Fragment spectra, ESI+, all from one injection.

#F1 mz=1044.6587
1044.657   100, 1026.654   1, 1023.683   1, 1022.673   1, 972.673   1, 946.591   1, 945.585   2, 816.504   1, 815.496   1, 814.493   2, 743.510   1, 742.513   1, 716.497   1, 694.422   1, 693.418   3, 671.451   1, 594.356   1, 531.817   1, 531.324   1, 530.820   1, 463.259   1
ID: Best ion formula, uncertain: C52H91N7NaO13+. Estimated probability 0.83. It comes off at 4.5 min.
Assigned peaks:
- 1026.654: C52H89N7NaO12+ (H2O lost)
- 1044.657: precursor

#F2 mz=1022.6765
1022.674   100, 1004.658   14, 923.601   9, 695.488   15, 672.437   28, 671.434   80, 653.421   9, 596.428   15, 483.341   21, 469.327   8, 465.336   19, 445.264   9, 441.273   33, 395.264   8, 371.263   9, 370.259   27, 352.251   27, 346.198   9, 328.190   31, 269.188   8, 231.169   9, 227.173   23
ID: C52H92N7O13+; most likely C52H91N7O13 as [M+H]+. No structure assigned. Likely class: Peptidomimetics. Estimated probability 0.98. It comes off at 4.5 min.
Assigned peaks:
- 1004.658: C52H90N7O12+ (H2O lost)
- 1022.674: precursor
Candidates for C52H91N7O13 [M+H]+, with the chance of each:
- CC(C)CCCCCCCCCC1CC(=O)NC(CCC(=O)O)C(=O)NC(CC(C)C)C(=O)NC(CC(C)C)C(=O)NC(C(C)C)C(=O)NC(CC(=O)O)C(=O)NC(CC(C)C)C(=O)NC(C(C)C)C(=O)O1 0.19
- CCCCCCCCCCCCCC1OC(=O)C(CC(C)C)NC(=O)C(CC(C)C)NC(=O)C(CC(=O)O)NC(=O)C(C(C)C)NC(=O)C(CC(C)C)NC(=O)C(C(C)C)NC(=O)C(CCC(=O)O)NC1=O 0.09
- CCC(C)CCCCCCCCC1CC(=O)NC(CCC(=O)O)C(=O)NC(CC(C)C)C(=O)NC(CC(C)C)C(=O)NC(C(C)C)C(=O)NC(CC(=O)O)C(=O)NC(CC(C)C)C(=O)NC(C(C)C)C(=O)O1 0.05
- none of these 0.67

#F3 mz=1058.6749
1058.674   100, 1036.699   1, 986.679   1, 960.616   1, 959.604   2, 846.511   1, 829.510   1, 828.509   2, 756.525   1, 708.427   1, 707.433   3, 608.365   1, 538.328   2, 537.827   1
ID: C53H93N7NaO13+; most likely C53H93N7O13 as [M+Na]+. No structure assigned. Estimated probability 0.74. It comes off at 4.6 min.
Candidates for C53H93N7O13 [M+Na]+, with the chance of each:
- Pumilacidin B, CC(C)CCCCCCCCCC1CC(=O)NC(CCC(=O)O)C(=O)NC(CC(C)C)C(=O)NC(CC(C)C)C(=O)NC(CC(C)C)C(=O)NC(CC(=O)O)C(=O)NC(CC(C)C)C(=O)NC(C(C)C)C(=O)O1 0.10
- [Ile7]-surfactin, CCC(C)C1NC(=O)C(CC(C)C)NC(=O)C(CC(=O)O)NC(=O)C(C(C)C)NC(=O)C(CC(C)C)NC(=O)C(CC(C)C)NC(=O)C(CCC(=O)O)NC(=O)CC(CCCCCCCCCC(C)C)OC1=O 0.04
- COC(=O)CCC1NC(=O)CC(CCCCCCCCC(C)C)OC(=O)C(C(C)C)NC(=O)C(CC(C)C)NC(=O)C(CC(=O)OC)NC(=O)C(C(C)C)NC(=O)C(CC(C)C)NC(=O)C(CC(C)C)NC1=O 0.03
- CCC(C)CCCCCCCCC1CC(=O)NC(CCC(=O)O)C(=O)NC(CC(C)C)C(=O)NC(CC(C)C)C(=O)NC(C(C)C)C(=O)NC(CC(=O)O)C(=O)NC(CC(C)C)C(=O)NC(C(C)CC)C(=O)O1 0.03
- none of these 0.80

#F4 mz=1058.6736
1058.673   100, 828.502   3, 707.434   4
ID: Best ion formula, uncertain: C53H93N7NaO13+. This scan alone may not settle the call. Estimated probability 0.73. It comes off at 4.7 min.

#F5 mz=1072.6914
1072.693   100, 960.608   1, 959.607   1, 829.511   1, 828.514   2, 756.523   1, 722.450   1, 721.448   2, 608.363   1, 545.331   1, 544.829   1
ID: Best ion formula, uncertain: C54H95N7NaO13+. This scan alone may not settle the call. Estimated probability 0.73. It comes off at 4.8 min.
Candidates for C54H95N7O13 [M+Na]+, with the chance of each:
- CCCCCCCCCCCCCCCC1CC(O)=NC(CCC(=O)O)C(O)=NC(CC(C)C)C(O)=NC(CC(C)C)C(O)=NC(C)C(O)=NC(CC(=O)O)C(O)=NC(CC(C)C)C(O)=NC(CC(C)C)C(=O)O1 0.11
- Surfactin D, CC(C)CCCCCCCCCCC1CC(=O)NC(CCC(=O)O)C(=O)NC(CC(C)C)C(=O)NC(CC(C)C)C(=O)NC(C(C)C)C(=O)NC(CC(=O)O)C(=O)NC(CC(C)C)C(=O)NC(CC(C)C)C(=O)O1 0.05
- none of these 0.84

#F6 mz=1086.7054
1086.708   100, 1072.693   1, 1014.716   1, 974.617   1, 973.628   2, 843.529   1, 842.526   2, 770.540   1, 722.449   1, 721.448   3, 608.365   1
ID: C55H97N7NaO13+; most likely C55H97N7O13 as [M+Na]+. No structure assigned. Estimated probability 0.75. It comes off at 5.1 min.
Assigned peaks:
- 1072.693: C54H95N7NaO13+ (CH2 lost)
- 1086.708: precursor
Candidates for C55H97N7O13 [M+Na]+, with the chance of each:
- Pumilacidin D, CC(C)CCCCCCCCCCCC1CC(O)=NC(CCC(=O)O)C(O)=NC(CC(C)C)C(O)=NC(CC(C)C)C(O)=NC(CC(C)C)C(O)=NC(CC(=O)O)C(O)=NC(CC(C)C)C(O)=NC(C(C)C)C(=O)O1 0.39
- CCC(C)C1NC(=O)C(CC(C)C)NC(=O)C(CC(=O)O)NC(=O)C(CC(C)C)NC(=O)C(CC(C)C)NC(=O)C(CC(C)C)NC(=O)C(CCC(=O)O)NC(=O)CC(CCCCCCCCCCC(C)C)OC1=O 0.08
- Daitocidin A2, CCCCCCCCCCCCCCC1CC(O)=NC(CCC(=O)O)C(O)=NC(CC(C)C)C(O)=NC(CC(C)C)C(O)=NC(CC(C)C)C(O)=NC(CC(=O)O)C(O)=NC(CC(C)C)C(O)=NC(C(C)C)C(=O)O1 0.07
- Daitocidin B2, CCCCCCCCCCCCCC1CC(O)=NC(CCC(=O)O)C(O)=NC(CC(C)C)C(O)=NC(CC(C)C)C(O)=NC(CC(C)C)C(O)=NC(CC(=O)O)C(O)=NC(CC(C)C)C(O)=NC(C(C)CC)C(=O)O1 0.04
- none of these 0.42

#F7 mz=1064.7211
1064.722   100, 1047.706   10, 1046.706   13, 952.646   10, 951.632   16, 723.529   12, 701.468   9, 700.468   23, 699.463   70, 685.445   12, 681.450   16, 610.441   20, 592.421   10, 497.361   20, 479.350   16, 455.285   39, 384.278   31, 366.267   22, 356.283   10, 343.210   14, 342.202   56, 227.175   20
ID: Best ion formula, uncertain: C55H98N7O13+. Estimated probability 0.81. It comes off at 5.1 min.
Assigned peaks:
- 227.175: C12H23N2O2+
- 1046.706: C55H96N7O12+ (H2O lost)
- 1064.722: precursor
Candidates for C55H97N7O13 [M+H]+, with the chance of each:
- CCC(C)C1NC(=O)C(CC(C)C)NC(=O)C(CC(=O)O)NC(=O)C(CC(C)C)NC(=O)C(CC(C)C)NC(=O)C(CC(C)C)NC(=O)C(CCC(=O)O)NC(=O)CC(CCCCCCCCCCC(C)C)OC1=O 0.37
- COC(=O)CCC1NC(=O)CC(CCCCCCCCCC(C)C)OC(=O)C(CC(C)C)NC(=O)C(CC(C)C)NC(=O)C(CC(=O)OC)NC(=O)C(C(C)C)NC(=O)C(CC(C)C)NC(=O)C(CC(C)C)NC1=O 0.06
- none of these 0.57

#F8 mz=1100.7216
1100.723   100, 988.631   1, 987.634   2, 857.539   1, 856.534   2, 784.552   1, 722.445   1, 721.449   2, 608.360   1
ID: Best ion formula, uncertain: C56H99N7NaO13+. Estimated probability 0.69. It comes off at 5.3 min.
Candidates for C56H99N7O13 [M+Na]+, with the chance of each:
- pumilacidin C, CCC(C)C1NC(=O)C(CC(C)C)NC(=O)C(CC(=O)O)NC(=O)C(CC(C)C)NC(=O)C(CC(C)C)NC(=O)C(CC(C)C)NC(=O)C(CCC(=O)O)NC(=O)CC(CCCCCCCCCCCC(C)C)OC1=O 0.15
- none of these 0.85

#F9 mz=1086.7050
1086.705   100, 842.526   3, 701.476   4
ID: Best ion formula, uncertain: C55H97N7NaO13+. This scan alone may not settle the call. Estimated probability 0.72. It comes off at 5.3 min.
Candidates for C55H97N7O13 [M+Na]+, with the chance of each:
- CCC(C)C1NC(=O)C(CC(C)C)NC(=O)C(CC(=O)O)NC(=O)C(CC(C)C)NC(=O)C(CC(C)C)NC(=O)C(CC(C)C)NC(=O)C(CCC(=O)O)NC(=O)CC(CCCCCCCCCCC(C)C)OC1=O 0.06
- Pumilacidin D, CC(C)CCCCCCCCCCCC1CC(O)=NC(CCC(=O)O)C(O)=NC(CC(C)C)C(O)=NC(CC(C)C)C(O)=NC(CC(C)C)C(O)=NC(CC(=O)O)C(O)=NC(CC(C)C)C(O)=NC(C(C)C)C(=O)O1 0.04
- none of these 0.90

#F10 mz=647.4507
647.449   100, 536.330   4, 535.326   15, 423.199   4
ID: Best ion formula, uncertain: C36H64NaO8+. Estimated probability 0.57. It comes off at 5.7 min.
Assigned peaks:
- 423.199: C20H32NaO8+
- 535.326: C28H48NaO8+ (C8H16 lost)
- 647.449: precursor

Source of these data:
Organism listed for the study: Actnobacteria
Instrument: Bruker micrOTOF-QII
Preparation in this study: Marine actinobacterial strains cultured and extracted; analysed by LC-MS on a Bruker micrOTOF-QII.
Strain: CNX834
Method: Bruker micrOTOF-QII LC-MS
Study: Actinobacteria - 1000Strains
